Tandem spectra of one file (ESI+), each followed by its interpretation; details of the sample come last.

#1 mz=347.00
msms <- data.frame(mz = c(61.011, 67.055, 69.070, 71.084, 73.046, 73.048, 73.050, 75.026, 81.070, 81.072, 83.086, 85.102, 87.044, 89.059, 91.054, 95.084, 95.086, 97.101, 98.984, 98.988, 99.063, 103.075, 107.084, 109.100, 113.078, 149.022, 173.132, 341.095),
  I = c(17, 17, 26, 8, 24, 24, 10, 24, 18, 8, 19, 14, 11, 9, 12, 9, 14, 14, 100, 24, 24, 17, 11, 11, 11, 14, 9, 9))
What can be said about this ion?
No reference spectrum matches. No formula scored well. Small ions: 97.101 C7H13+, 95.086 C7H11+, 91.054 C7H7+, 81.070 C6H9+, 69.070 C5H9+. Retention 14.7 min.

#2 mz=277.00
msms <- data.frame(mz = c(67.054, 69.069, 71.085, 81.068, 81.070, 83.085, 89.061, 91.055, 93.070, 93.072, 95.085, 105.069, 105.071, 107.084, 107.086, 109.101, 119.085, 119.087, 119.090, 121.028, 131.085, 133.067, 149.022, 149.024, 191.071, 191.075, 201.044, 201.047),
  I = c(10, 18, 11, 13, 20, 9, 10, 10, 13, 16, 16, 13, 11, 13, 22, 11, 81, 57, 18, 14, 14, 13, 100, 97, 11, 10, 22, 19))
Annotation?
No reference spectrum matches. No formula scored well. Small ions: 93.070 C7H9+. Retention 14.7 min.

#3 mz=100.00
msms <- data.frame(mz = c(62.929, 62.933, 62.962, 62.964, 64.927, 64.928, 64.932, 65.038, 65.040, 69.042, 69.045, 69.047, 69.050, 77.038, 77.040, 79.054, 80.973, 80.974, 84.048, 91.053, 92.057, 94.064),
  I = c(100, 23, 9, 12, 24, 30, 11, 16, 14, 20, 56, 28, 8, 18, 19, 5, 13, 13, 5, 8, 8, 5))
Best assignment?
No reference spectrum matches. No formula scored well. Retention 14.7 min.

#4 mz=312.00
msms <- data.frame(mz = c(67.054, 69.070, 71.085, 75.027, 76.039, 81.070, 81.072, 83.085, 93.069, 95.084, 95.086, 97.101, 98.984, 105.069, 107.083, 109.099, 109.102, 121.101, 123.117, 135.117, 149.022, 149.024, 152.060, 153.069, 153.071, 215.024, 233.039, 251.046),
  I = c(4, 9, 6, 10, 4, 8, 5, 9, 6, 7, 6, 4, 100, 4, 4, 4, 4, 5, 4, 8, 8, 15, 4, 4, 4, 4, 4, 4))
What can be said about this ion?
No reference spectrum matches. No formula scored well. Small ions: 95.086 C7H11+, 83.085 C6H11+, 81.070 C6H9+, 69.070 C5H9+. Retention 14.7 min.

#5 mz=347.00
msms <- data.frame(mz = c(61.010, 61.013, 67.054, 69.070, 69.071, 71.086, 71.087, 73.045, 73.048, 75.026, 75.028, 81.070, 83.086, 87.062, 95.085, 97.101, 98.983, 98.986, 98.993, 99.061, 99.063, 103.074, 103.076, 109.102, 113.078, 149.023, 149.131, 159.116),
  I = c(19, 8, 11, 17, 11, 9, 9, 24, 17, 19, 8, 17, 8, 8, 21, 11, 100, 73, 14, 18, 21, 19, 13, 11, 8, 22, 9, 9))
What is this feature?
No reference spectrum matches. No formula scored well. Small ions: 149.023 C8H5O3+, 103.076 C5H11O2+, 97.101 C7H13+, 81.070 C6H9+, 71.086 C5H11+, 69.070 C5H9+. Possible markers: 149.023 (phthalate). Retention 14.7 min.

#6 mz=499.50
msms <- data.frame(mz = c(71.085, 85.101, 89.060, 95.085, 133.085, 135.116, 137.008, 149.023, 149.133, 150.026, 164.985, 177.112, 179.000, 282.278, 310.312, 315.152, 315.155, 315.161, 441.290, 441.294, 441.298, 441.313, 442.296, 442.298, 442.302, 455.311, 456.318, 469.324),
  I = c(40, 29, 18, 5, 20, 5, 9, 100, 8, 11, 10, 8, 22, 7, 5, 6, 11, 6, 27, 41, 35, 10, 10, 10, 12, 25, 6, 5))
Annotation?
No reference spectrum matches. No formula scored well. Small ions: 149.133 C11H17+, 149.023 C8H5O3+, 89.060 C4H9O2+, 85.101 C6H13+. Possible markers: 149.023 (phthalate), 89.060 (polyethylene glycol unit). Retention 14.7 min.

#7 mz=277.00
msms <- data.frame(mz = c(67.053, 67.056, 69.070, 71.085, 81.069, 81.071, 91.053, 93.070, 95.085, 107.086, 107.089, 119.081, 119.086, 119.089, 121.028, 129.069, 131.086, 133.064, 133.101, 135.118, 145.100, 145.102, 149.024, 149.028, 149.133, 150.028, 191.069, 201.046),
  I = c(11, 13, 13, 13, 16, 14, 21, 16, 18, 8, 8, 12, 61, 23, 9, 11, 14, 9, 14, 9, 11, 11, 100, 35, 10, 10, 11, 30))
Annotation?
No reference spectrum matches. No formula scored well. Small ions: 93.070 C7H9+, 69.070 C5H9+. Retention 14.7 min.

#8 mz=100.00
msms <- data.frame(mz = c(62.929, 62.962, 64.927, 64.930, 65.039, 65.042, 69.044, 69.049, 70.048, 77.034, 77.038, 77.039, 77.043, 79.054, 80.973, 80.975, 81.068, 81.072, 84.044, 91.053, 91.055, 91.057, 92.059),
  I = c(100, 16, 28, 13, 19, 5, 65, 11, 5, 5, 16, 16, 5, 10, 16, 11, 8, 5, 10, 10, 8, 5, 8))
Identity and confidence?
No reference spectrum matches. No formula scored well. Retention 14.7 min.

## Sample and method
Study organism: Water
Study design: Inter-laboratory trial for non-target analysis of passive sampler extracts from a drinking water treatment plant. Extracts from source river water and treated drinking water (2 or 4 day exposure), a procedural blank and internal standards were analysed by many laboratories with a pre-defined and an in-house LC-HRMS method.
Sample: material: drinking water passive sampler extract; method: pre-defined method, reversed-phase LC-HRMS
Tags: Network
Repository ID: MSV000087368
